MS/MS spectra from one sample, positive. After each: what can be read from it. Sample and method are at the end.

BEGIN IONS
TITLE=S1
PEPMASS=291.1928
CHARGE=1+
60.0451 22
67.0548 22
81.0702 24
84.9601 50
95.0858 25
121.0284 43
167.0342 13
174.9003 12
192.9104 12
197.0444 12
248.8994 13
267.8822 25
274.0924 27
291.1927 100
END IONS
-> Ion formula C16H28NaO3+; adduct and structure open. Another ion of the same compound would help confirm this. It comes off at 43 s.

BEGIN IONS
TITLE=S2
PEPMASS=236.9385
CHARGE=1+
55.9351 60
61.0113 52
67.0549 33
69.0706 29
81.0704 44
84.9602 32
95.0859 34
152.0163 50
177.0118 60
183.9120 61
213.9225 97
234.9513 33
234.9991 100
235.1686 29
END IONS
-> Likely inorganic or metal-containing ion. A better scan would help confirm this. Estimated probability 0.78. It comes off at 51 s.

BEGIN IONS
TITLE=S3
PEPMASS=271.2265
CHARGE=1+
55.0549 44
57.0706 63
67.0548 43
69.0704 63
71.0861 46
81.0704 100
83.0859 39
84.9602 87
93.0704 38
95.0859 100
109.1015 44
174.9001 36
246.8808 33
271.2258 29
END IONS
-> Best ion formula, uncertain: C16H31O3+. Estimated probability 0.50. It comes off at 61 s.
Peak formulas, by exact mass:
  271.2258: C16H31O3+ precursor
  109.1015: C8H13+ loss of C8H18O3
  95.0859: C7H11+ loss of C9H20O3
  93.0704: C7H9+ loss of C9H22O3
  83.0859: C6H11+ loss of C10H20O3
  81.0704: C6H9+ loss of C10H22O3
  71.0861: C5H11+
  69.0704: C5H9+
  67.0548: C5H7+
  57.0706: C4H9+
  55.0549: C4H7+

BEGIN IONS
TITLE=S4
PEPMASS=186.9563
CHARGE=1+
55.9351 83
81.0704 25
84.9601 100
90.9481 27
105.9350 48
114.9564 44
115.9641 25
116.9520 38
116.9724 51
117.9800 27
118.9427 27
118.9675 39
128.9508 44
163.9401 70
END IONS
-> Likely inorganic or metal-containing ion. Estimated probability 0.80. It comes off at 41 s.

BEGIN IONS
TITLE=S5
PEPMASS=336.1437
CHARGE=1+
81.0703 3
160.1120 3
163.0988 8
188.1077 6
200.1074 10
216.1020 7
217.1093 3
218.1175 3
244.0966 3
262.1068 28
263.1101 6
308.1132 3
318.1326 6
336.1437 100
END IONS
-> Best ion formula, uncertain: C17H22NO6+. It comes off at 45 s.

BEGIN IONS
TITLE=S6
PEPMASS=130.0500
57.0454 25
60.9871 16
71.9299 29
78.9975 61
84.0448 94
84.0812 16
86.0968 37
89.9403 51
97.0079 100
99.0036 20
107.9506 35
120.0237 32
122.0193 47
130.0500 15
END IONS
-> Ion formula C5H8NO3+; adduct and structure open. A better scan would help confirm this. Some main peaks are unassigned, so the spectrum may be mixed. It comes off at 61 s.

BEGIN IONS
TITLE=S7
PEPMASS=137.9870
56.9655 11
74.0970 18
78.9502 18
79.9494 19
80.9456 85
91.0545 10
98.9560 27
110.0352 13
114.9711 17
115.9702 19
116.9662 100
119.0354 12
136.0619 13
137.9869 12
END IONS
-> No confident formula. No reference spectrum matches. It comes off at 53 s.

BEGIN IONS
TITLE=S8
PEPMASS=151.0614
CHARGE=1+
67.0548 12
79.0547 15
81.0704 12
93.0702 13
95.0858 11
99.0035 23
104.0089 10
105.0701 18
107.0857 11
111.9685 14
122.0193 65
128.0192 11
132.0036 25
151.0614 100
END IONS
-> Best ion formula, uncertain: C5H12NO2S+. What was isolated is the M+1 isotope of that ion. It comes off at 39 s.

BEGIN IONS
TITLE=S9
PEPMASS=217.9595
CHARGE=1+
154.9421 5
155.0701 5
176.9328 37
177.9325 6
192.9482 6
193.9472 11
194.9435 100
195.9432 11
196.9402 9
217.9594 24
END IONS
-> Likely inorganic or metal-containing ion. Estimated probability 0.80. It comes off at 52 s.

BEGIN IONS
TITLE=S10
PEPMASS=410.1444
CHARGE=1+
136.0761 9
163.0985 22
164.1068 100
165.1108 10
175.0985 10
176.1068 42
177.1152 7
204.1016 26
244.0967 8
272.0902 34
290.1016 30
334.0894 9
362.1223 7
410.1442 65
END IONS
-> Low-mass fragments fit 136.0761 C8H10NO+. No confident formula. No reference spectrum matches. It comes off at 44 s.

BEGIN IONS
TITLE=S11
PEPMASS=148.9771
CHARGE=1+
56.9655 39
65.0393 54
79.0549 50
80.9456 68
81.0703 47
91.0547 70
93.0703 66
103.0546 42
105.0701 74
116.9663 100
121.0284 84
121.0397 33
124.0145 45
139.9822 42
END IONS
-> No confident formula. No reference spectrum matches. It comes off at 58 s.

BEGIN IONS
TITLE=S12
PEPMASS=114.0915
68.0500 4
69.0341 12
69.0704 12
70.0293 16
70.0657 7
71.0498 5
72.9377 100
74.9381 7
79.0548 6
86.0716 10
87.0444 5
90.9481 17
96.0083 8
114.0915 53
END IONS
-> Ion C6H12NO+, likely [M+H]+ of C6H11NO; structure open. It comes off at 43 s.

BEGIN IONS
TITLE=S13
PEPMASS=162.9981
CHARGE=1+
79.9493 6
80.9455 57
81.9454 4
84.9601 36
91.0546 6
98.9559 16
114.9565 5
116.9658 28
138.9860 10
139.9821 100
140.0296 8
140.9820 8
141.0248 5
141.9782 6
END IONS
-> Likely inorganic or metal-containing ion. Estimated probability 0.80. It comes off at 36 s.

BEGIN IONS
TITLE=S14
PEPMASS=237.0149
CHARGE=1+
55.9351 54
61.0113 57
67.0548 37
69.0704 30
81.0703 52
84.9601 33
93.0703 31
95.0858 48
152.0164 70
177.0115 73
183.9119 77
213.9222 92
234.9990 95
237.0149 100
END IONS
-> Ion C10H9N2OS2+, likely [M+H]+ of C10H8N2OS2; structure open. It comes off at 38 s.

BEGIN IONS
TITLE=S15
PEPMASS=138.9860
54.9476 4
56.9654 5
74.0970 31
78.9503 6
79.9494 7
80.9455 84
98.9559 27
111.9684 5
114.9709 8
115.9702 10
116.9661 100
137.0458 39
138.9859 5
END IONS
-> Likely inorganic or metal-containing ion. Estimated probability 0.80. It comes off at 40 s.

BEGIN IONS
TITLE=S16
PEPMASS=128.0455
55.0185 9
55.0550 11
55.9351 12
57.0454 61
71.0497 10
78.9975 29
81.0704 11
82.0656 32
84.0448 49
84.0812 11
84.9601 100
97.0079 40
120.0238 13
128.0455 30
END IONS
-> Best ion formula, uncertain: C4H6N3O2+. The call may need more than this one scan. Some main peaks are unassigned, so the spectrum may be mixed. It comes off at 40 s.

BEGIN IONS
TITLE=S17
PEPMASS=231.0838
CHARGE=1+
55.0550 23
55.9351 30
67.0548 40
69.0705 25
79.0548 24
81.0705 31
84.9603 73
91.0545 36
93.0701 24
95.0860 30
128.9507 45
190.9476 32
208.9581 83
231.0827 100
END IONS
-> Low-mass fragments fit 93.0701 C7H9+, 91.0545 C7H7+, 81.0705 C6H9+, 79.0548 C6H7+, 69.0705 C5H9+, 67.0548 C5H7+, 55.0550 C4H7+. No confident formula. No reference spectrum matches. It comes off at 33 s.

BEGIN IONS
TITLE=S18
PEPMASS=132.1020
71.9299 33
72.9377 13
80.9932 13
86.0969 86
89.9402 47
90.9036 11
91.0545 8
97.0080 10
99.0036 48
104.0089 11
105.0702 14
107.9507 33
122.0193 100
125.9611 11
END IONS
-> Ion C6H14NO2+, likely [M+H]+ of C6H13NO2; structure open. Some main peaks are unassigned, so the spectrum may be mixed. It comes off at 49 s.

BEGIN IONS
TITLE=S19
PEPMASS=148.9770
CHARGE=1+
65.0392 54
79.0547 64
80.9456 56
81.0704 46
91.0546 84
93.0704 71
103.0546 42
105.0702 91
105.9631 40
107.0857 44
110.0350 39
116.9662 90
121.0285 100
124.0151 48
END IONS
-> No confident formula. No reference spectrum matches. It comes off at 36 s.

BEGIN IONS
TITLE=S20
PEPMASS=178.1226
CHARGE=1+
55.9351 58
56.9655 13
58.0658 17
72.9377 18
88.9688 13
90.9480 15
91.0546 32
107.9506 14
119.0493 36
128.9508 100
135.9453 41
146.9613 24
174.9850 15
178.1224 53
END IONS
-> Ion formula C11H16NO+; adduct and structure open. A better scan would help confirm this. Some main peaks are unassigned, so the spectrum may be mixed. It comes off at 39 s.

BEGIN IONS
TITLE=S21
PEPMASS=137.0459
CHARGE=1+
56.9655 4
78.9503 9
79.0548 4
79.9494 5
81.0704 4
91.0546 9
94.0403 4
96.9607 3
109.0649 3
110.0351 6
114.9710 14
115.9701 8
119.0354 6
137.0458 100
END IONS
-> Best ion formula, uncertain: C5H5N4O+. It comes off at 52 s.

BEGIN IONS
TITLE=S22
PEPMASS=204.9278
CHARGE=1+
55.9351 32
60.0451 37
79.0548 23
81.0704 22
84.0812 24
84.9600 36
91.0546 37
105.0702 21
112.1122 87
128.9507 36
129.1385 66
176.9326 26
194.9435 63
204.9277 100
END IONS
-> Neutral losses: CO to 176.9326. No confident formula. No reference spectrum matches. It comes off at 43 s.

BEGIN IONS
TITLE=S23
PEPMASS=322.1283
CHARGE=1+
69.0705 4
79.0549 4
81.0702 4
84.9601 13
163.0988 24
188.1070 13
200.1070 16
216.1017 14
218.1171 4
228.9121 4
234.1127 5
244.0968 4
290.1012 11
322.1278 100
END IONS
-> Best ion formula, uncertain: C16H20NO6+. Estimated probability 0.53. It comes off at 33 s.
Peak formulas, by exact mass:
  322.1278: C16H20NO6+ precursor
  244.0968: C14H14NO3+ loss of C2H6O3
  234.1127: C13H16NO3+ loss of C3H4O3
  218.1171: C13H16NO2+ loss of C3H4O4
  216.1017: C13H14NO2+ loss of C3H6O4
  200.1070: C13H14NO+ loss of C3H6O5
  188.1070: C12H14NO+ loss of C4H6O5
  163.0988: C10H13NO+•
  81.0702: C6H9+
  79.0549: C6H7+
  69.0705: C5H9+

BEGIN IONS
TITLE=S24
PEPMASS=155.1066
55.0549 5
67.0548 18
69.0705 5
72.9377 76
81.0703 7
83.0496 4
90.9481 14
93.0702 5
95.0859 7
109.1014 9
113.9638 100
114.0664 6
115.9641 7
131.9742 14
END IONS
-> Ion C9H15O2+, likely [M+H]+ of C9H14O2; structure open. Some main peaks are unassigned, so the spectrum may be mixed. It comes off at 60 s.

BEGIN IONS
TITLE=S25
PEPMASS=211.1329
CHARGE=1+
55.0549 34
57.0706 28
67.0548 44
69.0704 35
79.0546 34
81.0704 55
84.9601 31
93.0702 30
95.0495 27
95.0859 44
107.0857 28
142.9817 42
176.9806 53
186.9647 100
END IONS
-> Best ion formula, uncertain: C12H19O3+. Estimated probability 0.72. It comes off at 42 s.
Peak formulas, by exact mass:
  107.0857: C8H11+ loss of C4H8O3
  95.0859: C7H11+ loss of C5H8O3
  95.0495: C6H7O+ loss of C6H12O2
  93.0702: C7H9+ loss of C5H10O3
  81.0704: C6H9+ loss of C6H10O3
  79.0546: C6H7+ loss of C6H12O3
  69.0704: C5H9+ loss of C7H10O3
  67.0548: C5H7+ loss of C7H12O3
  57.0706: C4H9+ loss of C8H10O3
  55.0549: C4H7+ loss of C8H12O3

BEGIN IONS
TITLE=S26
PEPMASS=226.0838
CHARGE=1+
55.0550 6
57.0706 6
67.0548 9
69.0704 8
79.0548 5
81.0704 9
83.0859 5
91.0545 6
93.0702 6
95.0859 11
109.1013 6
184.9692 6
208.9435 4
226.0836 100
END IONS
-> Best ion formula, uncertain: C12H13NNaO2+. Another ion of the same compound would help confirm this. Estimated probability 0.85. It comes off at 51 s.
Peak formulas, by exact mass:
  226.0836: C12H13NNaO2+ precursor
  95.0859: C7H11+ loss of C5H2NNaO2
  93.0702: C7H9+ loss of C5H4NNaO2
  91.0545: C7H7+ loss of C5H6NNaO2
  83.0859: C6H11+ loss of C6H2NNaO2
  81.0704: C6H9+ loss of C6H4NNaO2
  79.0548: C6H7+ loss of C6H6NNaO2
  69.0704: C5H9+ loss of C7H4NNaO2
  67.0548: C5H7+ loss of C7H6NNaO2
  57.0706: C4H9+ loss of C8H4NNaO2
  55.0550: C4H7+ loss of C8H6NNaO2

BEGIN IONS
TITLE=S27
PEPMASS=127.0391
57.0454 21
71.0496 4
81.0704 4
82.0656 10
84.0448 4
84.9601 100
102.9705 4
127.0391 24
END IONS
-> Best ion formula, uncertain: C6H7O3+. Another ion of the same compound would help confirm this. Some main peaks are unassigned, so the spectrum may be mixed. It comes off at 33 s.

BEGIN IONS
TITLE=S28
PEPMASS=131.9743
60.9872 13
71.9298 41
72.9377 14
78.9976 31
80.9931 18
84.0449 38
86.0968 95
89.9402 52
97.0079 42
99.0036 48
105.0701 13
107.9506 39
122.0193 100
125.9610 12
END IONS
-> No confident formula. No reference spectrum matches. It comes off at 40 s.

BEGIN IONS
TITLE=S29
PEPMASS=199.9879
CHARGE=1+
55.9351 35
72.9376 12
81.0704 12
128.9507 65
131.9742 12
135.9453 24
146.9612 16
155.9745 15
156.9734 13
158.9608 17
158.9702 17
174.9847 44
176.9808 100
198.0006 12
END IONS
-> Likely inorganic or metal-containing ion. Estimated probability 0.80. It comes off at 41 s.

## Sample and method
Source: Mus musculus
Mass spectrometer: Q Exactive
This injection: method: C8 column, positive mode, Q Exactive; run type: standard
Study: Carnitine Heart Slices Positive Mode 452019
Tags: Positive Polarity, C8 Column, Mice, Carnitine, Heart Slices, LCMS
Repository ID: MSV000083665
